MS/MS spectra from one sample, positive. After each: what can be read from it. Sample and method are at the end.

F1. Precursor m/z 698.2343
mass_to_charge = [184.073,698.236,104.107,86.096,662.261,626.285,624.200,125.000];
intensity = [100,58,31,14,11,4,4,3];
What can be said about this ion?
Small ions: 104.107 C5H14NO+, 86.096 C5H12N+. Possible markers: 104.107 (choline). It comes off at 12.7 min.

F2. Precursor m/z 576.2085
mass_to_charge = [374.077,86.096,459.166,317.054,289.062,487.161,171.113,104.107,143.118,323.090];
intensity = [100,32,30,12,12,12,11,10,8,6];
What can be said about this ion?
Small ions: 143.118 C7H15N2O+, 104.107 C5H14NO+, 86.096 C5H12N+. It comes off at 12.8 min.

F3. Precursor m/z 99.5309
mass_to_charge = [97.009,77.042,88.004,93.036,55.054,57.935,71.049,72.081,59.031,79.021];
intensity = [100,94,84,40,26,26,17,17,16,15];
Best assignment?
No confident match or formula. It comes off at 13.2 min.

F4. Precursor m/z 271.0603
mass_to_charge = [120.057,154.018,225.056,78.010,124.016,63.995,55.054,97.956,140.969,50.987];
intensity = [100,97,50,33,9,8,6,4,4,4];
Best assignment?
Neutral losses: CH2O2 to 225.056. Small ions: 55.054 C4H7+. It comes off at 13.3 min.

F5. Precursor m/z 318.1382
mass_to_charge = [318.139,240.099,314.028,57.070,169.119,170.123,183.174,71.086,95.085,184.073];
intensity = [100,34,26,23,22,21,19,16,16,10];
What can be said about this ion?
Small ions: 95.085 C7H11+, 71.086 C5H11+, 57.070 C4H9+. It comes off at 13.5 min.

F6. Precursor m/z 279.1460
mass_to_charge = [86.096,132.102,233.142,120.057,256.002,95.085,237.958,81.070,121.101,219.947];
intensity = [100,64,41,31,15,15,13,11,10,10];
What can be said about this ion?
Neutral losses: CH2O2 to 233.142. Small ions: 132.102 C6H14NO2+, 121.101 C9H13+, 95.085 C7H11+, 86.096 C5H12N+, 81.070 C6H9+. Possible markers: 86.096 (leucine or isoleucine immonium). Candidate ion formulas, none certain: C12H24ClN2O3+, score 0.13. It comes off at 13.5 min.

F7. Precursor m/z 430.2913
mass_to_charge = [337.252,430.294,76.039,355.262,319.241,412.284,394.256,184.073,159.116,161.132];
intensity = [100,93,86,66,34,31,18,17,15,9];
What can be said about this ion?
Small ions: 161.132 C12H17+, 159.116 C12H15+, 76.039 C2H6NO2+. It comes off at 13.5 min.

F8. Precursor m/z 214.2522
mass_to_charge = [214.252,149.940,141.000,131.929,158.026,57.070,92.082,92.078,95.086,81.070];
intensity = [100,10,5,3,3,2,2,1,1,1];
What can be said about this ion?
Tentative composition C14H32N+. It comes off at 13.5 min.

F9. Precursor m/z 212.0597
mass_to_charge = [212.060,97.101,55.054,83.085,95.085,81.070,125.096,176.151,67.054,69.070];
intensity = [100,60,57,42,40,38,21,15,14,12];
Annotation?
Small ions: 95.085 C7H11+, 83.085 C6H11+, 81.070 C6H9+, 69.070 C5H9+, 67.054 C5H7+, 55.054 C4H7+. It comes off at 13.6 min.

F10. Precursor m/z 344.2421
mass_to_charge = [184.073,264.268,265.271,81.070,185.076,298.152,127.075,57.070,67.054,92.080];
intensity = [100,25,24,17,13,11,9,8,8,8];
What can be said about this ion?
Small ions: 127.075 C7H11O2+, 81.070 C6H9+, 67.054 C5H7+, 57.070 C4H9+. It comes off at 13.7 min.

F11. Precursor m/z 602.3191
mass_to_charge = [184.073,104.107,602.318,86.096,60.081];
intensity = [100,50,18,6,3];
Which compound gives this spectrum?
Small ions: 104.107 C5H14NO+, 86.096 C5H12N+. Possible markers: 104.107 (choline). It comes off at 13.7 min.

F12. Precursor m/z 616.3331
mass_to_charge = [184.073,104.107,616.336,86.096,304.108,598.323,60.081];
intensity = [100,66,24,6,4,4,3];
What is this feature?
Small ions: 104.107 C5H14NO+, 86.096 C5H12N+. Possible markers: 104.107 (choline). It comes off at 13.8 min.

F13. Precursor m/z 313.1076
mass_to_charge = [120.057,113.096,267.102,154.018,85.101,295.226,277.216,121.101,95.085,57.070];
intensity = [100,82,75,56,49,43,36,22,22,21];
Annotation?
Neutral losses: CH2O2 to 267.102. Small ions: 113.096 C7H13O+, 95.085 C7H11+, 85.101 C6H13+, 57.070 C4H9+. It comes off at 13.9 min.

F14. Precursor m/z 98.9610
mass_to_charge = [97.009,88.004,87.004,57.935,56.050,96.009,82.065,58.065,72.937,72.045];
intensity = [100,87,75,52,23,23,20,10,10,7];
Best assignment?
Unknown. It comes off at 14.0 min.

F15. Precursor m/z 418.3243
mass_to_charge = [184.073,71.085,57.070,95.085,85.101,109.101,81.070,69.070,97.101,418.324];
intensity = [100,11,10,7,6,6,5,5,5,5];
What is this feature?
Small ions: 109.101 C8H13+, 95.085 C7H11+, 85.101 C6H13+, 81.070 C6H9+, 71.085 C5H11+, 57.070 C4H9+. It comes off at 14.1 min.

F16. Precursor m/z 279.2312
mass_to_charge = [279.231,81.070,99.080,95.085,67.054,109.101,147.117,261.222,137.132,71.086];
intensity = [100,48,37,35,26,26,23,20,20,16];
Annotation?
Composition C18H31O2+; not identified further. Class: Fatty Acyls. It comes off at 14.2 min.
Fragment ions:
  67.054 C5H7+
  71.086 C5H11+
  81.070 C6H9+
  95.085 C7H11+
  99.080 C6H11O+
  109.101 C8H13+
  137.132 C10H17+
  147.117 C11H15+
  261.222 C18H29O+ (H2O lost)
  279.231 C18H31O2+ precursor

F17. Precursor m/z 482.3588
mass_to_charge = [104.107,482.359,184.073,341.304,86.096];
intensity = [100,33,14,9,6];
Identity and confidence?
Probably LPC O-16:0, C24H52NO6P, as [M+H]+. It comes off at 14.5 min.
Fragment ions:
  86.096 C5H12N+
  104.107 C5H14NO+
  184.073 C5H15NO4P+
  341.304 C21H41O3+
  482.359 C24H53NO6P+ precursor

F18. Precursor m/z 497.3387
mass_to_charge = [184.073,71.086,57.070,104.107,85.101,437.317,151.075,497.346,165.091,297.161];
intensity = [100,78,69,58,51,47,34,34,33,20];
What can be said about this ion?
Small ions: 104.107 C5H14NO+, 85.101 C6H13+, 71.086 C5H11+, 57.070 C4H9+. Possible markers: 104.107 (choline). It comes off at 15.8 min.

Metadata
Sample origin: Homo sapiens
Method: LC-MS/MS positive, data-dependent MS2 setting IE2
Material: plasma
Project: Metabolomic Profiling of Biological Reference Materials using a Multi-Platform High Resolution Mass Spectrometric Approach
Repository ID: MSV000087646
